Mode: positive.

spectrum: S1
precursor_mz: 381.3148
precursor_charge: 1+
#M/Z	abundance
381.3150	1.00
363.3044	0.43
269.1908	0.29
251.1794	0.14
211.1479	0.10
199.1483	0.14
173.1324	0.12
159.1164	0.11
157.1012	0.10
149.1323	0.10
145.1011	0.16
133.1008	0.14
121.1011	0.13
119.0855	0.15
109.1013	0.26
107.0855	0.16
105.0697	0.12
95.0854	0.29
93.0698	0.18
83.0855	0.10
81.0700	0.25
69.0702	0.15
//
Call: Precursor loses H2O to 363.3044. Fragments with one fitting formula: 173.1324 C13H17+, 159.1164 C12H15+, 157.1012 C12H13+, 149.1323 C11H17+, 145.1011 C11H13+, 133.1008 C10H13+, 121.1011 C9H13+, 119.0855 C9H11+, 109.1013 C8H13+, 107.0855 C8H11+, 105.0697 C8H9+, 95.0854 C7H11+, 93.0698 C7H9+, 83.0855 C6H11+, 81.0700 C6H9+, 69.0702 C5H9+. RT 331 s.

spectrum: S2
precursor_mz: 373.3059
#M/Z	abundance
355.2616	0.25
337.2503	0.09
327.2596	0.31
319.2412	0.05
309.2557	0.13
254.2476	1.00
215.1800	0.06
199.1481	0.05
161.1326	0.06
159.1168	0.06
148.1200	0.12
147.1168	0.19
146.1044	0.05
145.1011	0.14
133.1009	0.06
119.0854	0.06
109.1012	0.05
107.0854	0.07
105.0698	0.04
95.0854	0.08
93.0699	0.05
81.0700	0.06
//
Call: Tentative composition C20H41N2O4+. This ion alone may not settle the call. RT 332 s.
Assigned peaks: m/z 81.0700 C6H9+ | m/z 93.0699 C7H9+ | m/z 95.0854 C7H11+ | m/z 105.0698 C8H9+ | m/z 107.0854 C8H11+ | m/z 109.1012 C8H13+ | m/z 119.0854 C9H11+ | m/z 133.1009 C10H13+ | m/z 145.1011 C11H13+ | m/z 147.1168 C11H15+ | m/z 159.1168 C12H15+ | m/z 161.1326 C12H17+ | m/z 199.1481 C15H19+ | m/z 254.2476 C16H32NO+

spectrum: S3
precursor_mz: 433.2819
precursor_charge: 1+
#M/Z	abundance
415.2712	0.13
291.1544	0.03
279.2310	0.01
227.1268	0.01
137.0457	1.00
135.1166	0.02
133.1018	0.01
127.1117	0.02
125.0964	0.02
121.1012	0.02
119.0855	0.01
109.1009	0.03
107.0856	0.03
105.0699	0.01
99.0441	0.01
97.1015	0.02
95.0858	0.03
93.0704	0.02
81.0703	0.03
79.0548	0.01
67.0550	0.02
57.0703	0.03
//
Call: Tentative composition C23H37N4O4+. RT 320 s.
Assigned peaks: m/z 137.0457 C5H5N4O+ | m/z 415.2712 C23H35N4O3+ loss of H2O

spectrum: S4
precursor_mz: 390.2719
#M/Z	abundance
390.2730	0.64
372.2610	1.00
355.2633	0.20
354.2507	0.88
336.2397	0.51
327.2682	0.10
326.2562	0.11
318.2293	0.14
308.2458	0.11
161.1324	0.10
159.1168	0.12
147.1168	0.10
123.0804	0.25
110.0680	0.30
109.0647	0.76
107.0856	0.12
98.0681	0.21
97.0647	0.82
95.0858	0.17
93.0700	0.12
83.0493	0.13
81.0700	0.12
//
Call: Composition C24H37O4+; not identified further. The selected precursor is its M+1 isotope peak. RT 315 s.

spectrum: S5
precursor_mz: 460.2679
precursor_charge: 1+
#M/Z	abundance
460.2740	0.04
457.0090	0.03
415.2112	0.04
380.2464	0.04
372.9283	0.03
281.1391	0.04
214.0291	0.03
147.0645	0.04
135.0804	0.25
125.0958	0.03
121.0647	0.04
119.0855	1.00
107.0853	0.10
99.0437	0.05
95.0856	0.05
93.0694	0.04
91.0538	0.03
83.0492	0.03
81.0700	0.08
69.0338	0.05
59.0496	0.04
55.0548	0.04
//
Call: Fragments with one fitting formula: 135.0804 C9H11O+, 119.0855 C9H11+, 107.0853 C8H11+, 81.0700 C6H9+. Formula candidates: C26H38NO6+ (score 0.11, explains 75%). RT 337 s.

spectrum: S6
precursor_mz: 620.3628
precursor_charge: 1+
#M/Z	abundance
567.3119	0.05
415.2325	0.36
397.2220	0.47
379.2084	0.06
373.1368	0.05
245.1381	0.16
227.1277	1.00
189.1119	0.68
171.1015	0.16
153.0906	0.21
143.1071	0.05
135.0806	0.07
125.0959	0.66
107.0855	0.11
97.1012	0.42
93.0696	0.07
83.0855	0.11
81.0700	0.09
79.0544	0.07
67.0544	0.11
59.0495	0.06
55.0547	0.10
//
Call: Tentative composition C30H54NO12+. RT 339 s.
Assigned peaks: m/z 55.0547 C4H7+ | m/z 59.0495 C3H7O+ | m/z 67.0544 C5H7+ | m/z 79.0544 C6H7+ | m/z 81.0700 C6H9+ | m/z 83.0855 C6H11+ | m/z 93.0696 C7H9+ | m/z 97.1012 C7H13+ | m/z 107.0855 C8H11+ | m/z 125.0959 C8H13O+ | m/z 135.0806 C9H11O+ | m/z 143.1071 C8H15O2+ | m/z 153.0906 C9H13O2+ | m/z 171.1015 C9H15O3+ | m/z 189.1119 C9H17O4+ | m/z 227.1277 C12H19O4+ | m/z 245.1381 C12H21O5+ | m/z 397.2220 C21H33O7+ | m/z 415.2325 C21H35O8+

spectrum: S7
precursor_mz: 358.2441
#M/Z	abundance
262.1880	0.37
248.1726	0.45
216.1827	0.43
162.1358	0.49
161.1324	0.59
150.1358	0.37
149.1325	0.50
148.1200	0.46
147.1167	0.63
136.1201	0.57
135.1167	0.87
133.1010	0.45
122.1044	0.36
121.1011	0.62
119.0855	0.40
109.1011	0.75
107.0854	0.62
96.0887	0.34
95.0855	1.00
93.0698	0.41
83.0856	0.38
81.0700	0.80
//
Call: Fragments with one fitting formula: 149.1325 C11H17+, 147.1167 C11H15+, 135.1167 C10H15+, 133.1010 C10H13+, 121.1011 C9H13+, 119.0855 C9H11+, 109.1011 C8H13+, 107.0854 C8H11+, 95.0855 C7H11+, 93.0698 C7H9+, 83.0856 C6H11+, 81.0700 C6H9+. RT 315 s.

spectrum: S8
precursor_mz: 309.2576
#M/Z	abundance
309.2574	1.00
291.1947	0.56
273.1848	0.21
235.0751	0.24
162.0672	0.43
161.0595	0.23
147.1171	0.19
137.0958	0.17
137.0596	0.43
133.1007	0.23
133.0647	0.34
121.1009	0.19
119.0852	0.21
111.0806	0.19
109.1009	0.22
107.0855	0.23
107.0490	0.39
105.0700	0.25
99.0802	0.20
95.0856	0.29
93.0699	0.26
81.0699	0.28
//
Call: Tentative composition C23H33+. A better scan would help confirm this. RT 311 s.

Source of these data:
Source given for the study: environmental samples
MS platform: Q Exactive
Method: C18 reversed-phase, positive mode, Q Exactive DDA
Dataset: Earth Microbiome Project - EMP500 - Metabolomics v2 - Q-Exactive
